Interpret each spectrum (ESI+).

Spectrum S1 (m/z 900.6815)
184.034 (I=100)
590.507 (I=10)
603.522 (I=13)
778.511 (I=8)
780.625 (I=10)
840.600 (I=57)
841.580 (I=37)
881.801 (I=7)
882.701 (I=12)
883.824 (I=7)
Ion formula probably C54H95NO7P+. A better scan would help confirm this. It comes off at 22.8 min.

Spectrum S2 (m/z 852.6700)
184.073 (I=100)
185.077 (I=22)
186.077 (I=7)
Ion formula probably C50H93NO7P+. The selected precursor is its M+2 isotope peak. It comes off at 22.8 min.

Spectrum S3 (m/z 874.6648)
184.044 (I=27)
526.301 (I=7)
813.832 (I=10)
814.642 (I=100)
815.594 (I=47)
Ion formula probably C52H93NO7P+. A better scan would help confirm this. It comes off at 22.8 min.
Annotated peaks: 814.642 C50H89NO5P+ (C2H4O2 lost); 815.594 C49H84O7P+ (C3H9N lost)

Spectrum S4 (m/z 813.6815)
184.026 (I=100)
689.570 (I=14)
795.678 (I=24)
Ion formula probably C47H94N2O6P+. A better scan would help confirm this. It comes off at 22.9 min.

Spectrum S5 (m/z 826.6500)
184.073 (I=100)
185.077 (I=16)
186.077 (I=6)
Tentatively the lipid PC O-40:4 (C48H90NO7P, [M+H]+). The selected precursor is its M+2 isotope peak. It comes off at 22.9 min.

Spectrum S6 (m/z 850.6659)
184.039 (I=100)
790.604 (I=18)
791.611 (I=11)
Likely the lipid PC 42:3 (C50H94NO8P, [M+H-H2O]+). A better scan would help confirm this. It comes off at 23.0 min.
Annotated peaks: 184.039 C11H6NO2+

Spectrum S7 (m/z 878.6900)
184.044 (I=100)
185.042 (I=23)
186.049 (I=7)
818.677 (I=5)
Ion formula probably C52H95NO7P+. The selected precursor is its M+2 isotope peak. It comes off at 23.0 min.

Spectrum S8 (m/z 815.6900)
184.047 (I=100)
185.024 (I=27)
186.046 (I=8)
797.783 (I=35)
Ion formula probably C47H94N2O6P+. The selected precursor is its M+2 isotope peak. It comes off at 23.2 min.

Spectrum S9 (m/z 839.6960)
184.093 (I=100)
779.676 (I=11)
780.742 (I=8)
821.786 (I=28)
Ion formula probably C49H96N2O6P+. A better scan would help confirm this. It comes off at 23.2 min.

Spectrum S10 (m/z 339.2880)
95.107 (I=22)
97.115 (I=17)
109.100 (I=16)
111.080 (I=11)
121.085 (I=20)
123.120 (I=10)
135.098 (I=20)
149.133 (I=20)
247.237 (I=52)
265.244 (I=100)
Ion formula probably C21H39O3+. Some main peaks are unassigned, so the spectrum may be mixed. It comes off at 23.3 min.

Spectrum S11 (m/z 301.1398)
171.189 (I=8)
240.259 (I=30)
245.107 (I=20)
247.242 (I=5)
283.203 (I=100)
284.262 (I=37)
Ion formula C16H22NaO4+; adduct and structure open. Another ion of the same compound would help confirm this. It comes off at 23.4 min.

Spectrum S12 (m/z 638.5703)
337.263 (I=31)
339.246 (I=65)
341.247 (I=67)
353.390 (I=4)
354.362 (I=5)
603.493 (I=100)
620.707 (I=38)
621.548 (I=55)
Ion formula probably C39H76NO5+. A better scan would help confirm this. Some main peaks are unassigned, so the spectrum may be mixed. It comes off at 23.5 min.

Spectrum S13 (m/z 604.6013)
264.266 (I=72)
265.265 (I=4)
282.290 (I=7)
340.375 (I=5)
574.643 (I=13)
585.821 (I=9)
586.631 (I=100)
Ion formula probably C40H78NO2+. Some main peaks are unassigned, so the spectrum may be mixed. It comes off at 23.5 min.

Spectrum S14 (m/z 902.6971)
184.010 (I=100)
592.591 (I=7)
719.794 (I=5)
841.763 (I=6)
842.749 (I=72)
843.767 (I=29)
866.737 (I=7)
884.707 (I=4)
Ion formula probably C54H97NO7P+. A better scan would help confirm this. Some main peaks are unassigned, so the spectrum may be mixed. It comes off at 23.6 min.

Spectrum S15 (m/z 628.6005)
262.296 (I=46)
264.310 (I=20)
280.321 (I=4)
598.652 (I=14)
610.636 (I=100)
Reads as inorganic or metal-containing ion. It comes off at 23.6 min.

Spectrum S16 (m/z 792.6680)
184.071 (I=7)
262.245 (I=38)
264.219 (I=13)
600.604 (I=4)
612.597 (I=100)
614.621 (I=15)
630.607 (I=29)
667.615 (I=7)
Ion formula C48H90NO7+; adduct and structure open. A better scan would help confirm this. It comes off at 23.6 min.

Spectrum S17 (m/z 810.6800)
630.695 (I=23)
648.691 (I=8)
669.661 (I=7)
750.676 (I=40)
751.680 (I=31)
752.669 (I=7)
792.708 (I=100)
Ion formula probably C48H92NO8+. Some main peaks are unassigned, so the spectrum may be mixed. It comes off at 23.6 min.

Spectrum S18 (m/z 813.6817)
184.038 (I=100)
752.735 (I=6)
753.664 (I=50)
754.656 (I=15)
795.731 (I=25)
Likely the lipid SM 42:2;O2 (C47H93N2O6P, [M+H]+). It comes off at 23.6 min.
Annotated peaks: 184.038 C11H6NO2+; 753.664 C45H90N2O4P+ (C2H4O2 lost)

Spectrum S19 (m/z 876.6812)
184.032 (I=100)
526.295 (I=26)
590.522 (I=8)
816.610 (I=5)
Ion formula probably C52H95NO7P+. A better scan would help confirm this. It comes off at 23.6 min.

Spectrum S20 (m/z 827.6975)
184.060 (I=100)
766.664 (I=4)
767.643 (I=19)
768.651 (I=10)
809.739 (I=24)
Ion formula probably C48H96N2O6P+. A better scan would help confirm this. It comes off at 23.7 min.

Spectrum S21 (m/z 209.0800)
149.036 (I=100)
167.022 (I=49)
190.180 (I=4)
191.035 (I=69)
Ion formula C11H13O4+; adduct and structure open. A better scan would help confirm this. Some main peaks are unassigned, so the spectrum may be mixed. It comes off at 23.8 min.

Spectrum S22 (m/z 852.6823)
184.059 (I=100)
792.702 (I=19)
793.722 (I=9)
Likely the lipid PC O-42:4 (C50H94NO7P, [M+H]+). A better scan would help confirm this. It comes off at 23.9 min.
Annotated peaks: 184.059 C8H10NO4+

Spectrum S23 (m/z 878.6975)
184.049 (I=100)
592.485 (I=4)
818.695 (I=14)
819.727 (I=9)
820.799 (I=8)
Ion formula probably C52H97NO7P+. Class: Glycerophospholipids. A better scan would help confirm this. It comes off at 23.9 min.
Annotated peaks: 592.485 C36H67NO3P+

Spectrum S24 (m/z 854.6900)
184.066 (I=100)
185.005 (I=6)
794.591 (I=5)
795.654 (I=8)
Ion formula probably C50H95NO7P+. The selected precursor is its M+2 isotope peak. It comes off at 23.9 min.

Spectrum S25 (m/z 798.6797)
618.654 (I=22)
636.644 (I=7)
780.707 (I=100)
Ion formula probably C47H92NO8+. Some main peaks are unassigned, so the spectrum may be mixed. It comes off at 23.9 min.

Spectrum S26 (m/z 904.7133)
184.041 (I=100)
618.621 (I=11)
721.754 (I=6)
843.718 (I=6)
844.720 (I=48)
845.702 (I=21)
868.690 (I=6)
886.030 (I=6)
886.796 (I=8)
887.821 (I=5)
Ion formula probably C54H99NO7P+. A better scan would help confirm this. It comes off at 24.0 min.

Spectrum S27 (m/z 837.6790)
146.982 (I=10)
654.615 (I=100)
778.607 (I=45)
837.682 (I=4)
Likely the lipid SM 42:1;O2 (C47H95N2O6P, [M+Na]+). It comes off at 24.2 min.
Annotated peaks: 146.982 C2H5NaO4P+; 778.607 C44H86NNaO6P+ (C3H9N lost); 837.682 C47H95N2NaO6P+ precursor

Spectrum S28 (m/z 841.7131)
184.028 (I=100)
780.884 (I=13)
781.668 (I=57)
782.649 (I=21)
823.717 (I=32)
C49H98N2O6P+; most likely C49H97N2O6P as [M+H]+. No structure assigned. Class: Sphingolipids. A better scan would help confirm this. It comes off at 24.3 min.
Annotated peaks: 184.028 C8H9O3P+•

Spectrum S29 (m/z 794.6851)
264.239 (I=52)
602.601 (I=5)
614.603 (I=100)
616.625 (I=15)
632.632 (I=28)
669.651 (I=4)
Ion formula C48H92NO7+; adduct and structure open. It comes off at 24.5 min.

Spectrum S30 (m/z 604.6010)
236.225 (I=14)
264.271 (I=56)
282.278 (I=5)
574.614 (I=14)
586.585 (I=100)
Ion formula probably C40H78NO2+. It comes off at 24.6 min.

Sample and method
Sample origin: Homo sapiens
MS platform: LTQ Velos ETD
Preparation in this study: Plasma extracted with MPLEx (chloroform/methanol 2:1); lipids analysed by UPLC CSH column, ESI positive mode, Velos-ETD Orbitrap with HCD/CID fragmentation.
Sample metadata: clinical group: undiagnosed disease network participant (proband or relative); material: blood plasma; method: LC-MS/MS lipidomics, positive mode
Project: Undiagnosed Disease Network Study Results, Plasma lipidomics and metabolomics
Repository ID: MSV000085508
